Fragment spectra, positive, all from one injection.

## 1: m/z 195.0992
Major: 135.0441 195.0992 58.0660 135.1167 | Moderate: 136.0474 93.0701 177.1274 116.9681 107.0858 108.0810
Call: Best ion formula, uncertain: C9H16NaO3+. The call may need more than this one scan. Retention time: 200 s.

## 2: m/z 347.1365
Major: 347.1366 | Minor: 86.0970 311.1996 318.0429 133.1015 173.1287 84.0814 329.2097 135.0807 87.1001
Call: Best ion formula, uncertain: C19H20N2NaO3+. Another ion of the same compound would help confirm this. Retention time: 195 s.

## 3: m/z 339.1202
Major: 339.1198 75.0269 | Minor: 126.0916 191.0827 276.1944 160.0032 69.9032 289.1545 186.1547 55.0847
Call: Composition C18H20NaO5+; not identified further. Another ion of the same compound would help confirm this. Retention time: 196 s.

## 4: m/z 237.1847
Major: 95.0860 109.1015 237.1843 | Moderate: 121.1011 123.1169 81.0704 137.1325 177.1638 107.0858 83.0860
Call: Ion C15H25O2+, likely [M+H]+ of C15H24O2; structure open. Confidence 0.85. Retention time: 195 s.
Fragment ions: 81.0704 C6H9+ (loss of C9H16O2); 83.0860 C6H11+ (loss of C9H14O2); 95.0860 C7H11+ (loss of C8H14O2); 107.0858 C8H11+ (loss of C7H14O2); 109.1015 C8H13+ (loss of C7H12O2); 121.1011 C9H13+ (loss of C6H12O2); 123.1169 C9H15+ (loss of C6H10O2); 137.1325 C10H17+ (loss of C5H8O2); 177.1638 C13H21+ (loss of C2H4O2); 237.1843 C15H25O2+ (precursor)

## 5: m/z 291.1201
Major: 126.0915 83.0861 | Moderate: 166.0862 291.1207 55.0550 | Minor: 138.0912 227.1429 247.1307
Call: Best ion formula, uncertain: C14H20NaO5+. A better scan would help confirm this. Much of the strong signal is not assigned to this ion. Retention time: 195 s.

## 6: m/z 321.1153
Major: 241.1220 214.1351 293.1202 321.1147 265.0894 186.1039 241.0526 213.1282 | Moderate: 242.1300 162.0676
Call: Neutral losses: CO to 293.1202. Ranked ion formulas (unconfirmed): C17H21O4S+ 0.61. If C17H21O4S+: peaks explained: 293.1202 C16H21O3S+, 265.0894 C14H17O3S+, 241.1220 C16H17O2+, 241.0526 C11H13O4S+, 213.1282 C15H17O+. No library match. Retention time: 195 s.

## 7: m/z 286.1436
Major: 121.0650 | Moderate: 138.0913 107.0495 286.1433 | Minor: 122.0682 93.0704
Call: [M+H]+ of C17H19NO3, probably 3-(4-hydroxyphenyl)-N-[2-(4-hydroxyphenyl)ethyl]propanamide, O=C(CCc1ccc(O)cc1)NCCc1ccc(O)cc1. Class: Phenols. Confidence 0.72. Retention time: 197 s.
Fragment ions: 107.0495 C7H7O+ hydroxybenzyl; 121.0650 C8H9O+ from *CCc1ccc(O)cc1; 138.0913 C8H12NO+ from *NCCc1ccc(O)cc1; 286.1433 C17H20NO3+ (precursor)
Chance of each structure for C17H19NO3 [M+H]+: 3-(4-hydroxyphenyl)-N-[2-(4-hydroxyphenyl)ethyl]propanamide, O=C(CCc1ccc(O)cc1)NCCc1ccc(O)cc1 72%; something else 28%

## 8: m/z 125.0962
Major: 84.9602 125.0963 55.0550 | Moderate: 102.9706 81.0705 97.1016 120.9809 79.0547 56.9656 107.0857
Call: Ion C8H13O+, likely [M+H]+ of C8H12O; structure open. Retention time: 194 s.

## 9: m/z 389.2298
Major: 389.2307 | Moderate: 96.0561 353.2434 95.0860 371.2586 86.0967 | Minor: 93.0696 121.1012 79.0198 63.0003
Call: Fragments with one fitting formula: 121.1012 C9H13+, 96.0561 C4H6N3+, 95.0860 C7H11+, 93.0696 C7H9+, 86.0967 C5H12N+. Often a marker: 86.0967 (leucine or isoleucine immonium); isomers are possible. No formula scored well. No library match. Retention time: 199 s.

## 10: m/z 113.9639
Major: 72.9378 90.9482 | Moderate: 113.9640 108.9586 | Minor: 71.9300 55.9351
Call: Probably not a sample metabolite as such: iron adduct ion, FeC2H4NO+. Confidence 0.97. Retention time: 197 s.

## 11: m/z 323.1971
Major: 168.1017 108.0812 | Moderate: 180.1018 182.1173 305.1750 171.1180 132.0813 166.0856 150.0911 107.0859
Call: Fragments with one fitting formula: 132.0813 C9H10N+, 108.0812 C7H10N+, 107.0859 C8H11+. Ranked ion formulas (unconfirmed): C17H27N2O4+ 0.37. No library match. Retention time: 201 s.

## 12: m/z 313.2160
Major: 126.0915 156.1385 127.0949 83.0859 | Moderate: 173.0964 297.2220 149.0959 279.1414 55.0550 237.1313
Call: Best ion formula, uncertain: C21H29O2+. Much of the strong signal is not assigned to this ion. Retention time: 199 s.

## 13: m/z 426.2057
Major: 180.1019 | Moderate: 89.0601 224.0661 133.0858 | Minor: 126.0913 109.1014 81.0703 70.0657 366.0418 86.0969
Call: Ranked ion formulas (unconfirmed): C20H32N3O5S+ 0.52. If right, neutral C20H31N3O5S, [M+H]+. If C20H32N3O5S+: fragments: 224.0661 C9H10N3O4+, 180.1019 C10H14NO2+, 126.0913 C7H12NO+, 109.1014 C8H13+, 86.0969 C5H12N+, 81.0703 C6H9+, 70.0657 C4H8N+. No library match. Retention time: 202 s.

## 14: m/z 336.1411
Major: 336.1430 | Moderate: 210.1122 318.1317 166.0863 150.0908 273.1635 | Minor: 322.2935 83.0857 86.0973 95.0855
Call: Best ion formula, uncertain: C15H23NNaO6+. A better scan would help confirm this. Confidence 0.80. Retention time: 198 s.
Fragment ions: 83.0857 C6H11+; 86.0973 C5H12N+; 95.0855 C7H11+; 150.0908 C9H12NO+ (loss of C6H11NaO5); 166.0863 C9H12NO2+ (loss of C6H11NaO4); 210.1122 C11H16NO3+ (loss of C4H7NaO3); 318.1317 C15H21NNaO5+ (loss of H2O); 336.1430 C15H23NNaO6+ (precursor)

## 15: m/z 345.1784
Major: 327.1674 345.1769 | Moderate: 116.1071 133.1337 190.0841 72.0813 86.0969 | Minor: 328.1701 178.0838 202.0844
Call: Fragments with one fitting formula: 133.1337 C6H17N2O+, 116.1071 C6H14NO+, 86.0969 C5H12N+, 72.0813 C4H10N+. Ranked ion formulas (unconfirmed): C17H26N2NaO4+ 0.30. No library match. Retention time: 202 s.

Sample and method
Source: Rattus norvegicus
Instrument: Q Exactive
Extract: methanol-water methanol-water (1:1)
Time: time point 3
Treatment: prebiotic diet (GOS and polydextrose)
Strain: Sprague Dawley
Latitude and longitude as deposited: 42.06 N, 87.67 W
Material: feces
Method: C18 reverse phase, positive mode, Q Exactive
Sleep: sleep deprivation
Project: ONR Primary - Stool and Plasma
